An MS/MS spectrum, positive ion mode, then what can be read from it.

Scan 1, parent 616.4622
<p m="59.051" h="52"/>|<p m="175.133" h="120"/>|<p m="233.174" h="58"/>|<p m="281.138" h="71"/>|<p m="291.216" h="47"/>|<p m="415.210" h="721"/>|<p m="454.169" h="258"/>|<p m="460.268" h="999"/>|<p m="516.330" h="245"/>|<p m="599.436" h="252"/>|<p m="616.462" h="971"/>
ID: Ion formula probably C30H66NO11+. A better scan would help confirm this. Much of the strong signal is not assigned to this ion. RT 0.6 min.

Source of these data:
Organism: Homo sapiens
Study design: Human plasma lipidomics after dietary interventions: a saturated versus monounsaturated fat diet for 4 weeks, or overfeeding for 2 weeks. Runs are mostly individual plasma samples plus reference pooled samples.
This injection: material: plasma
Title: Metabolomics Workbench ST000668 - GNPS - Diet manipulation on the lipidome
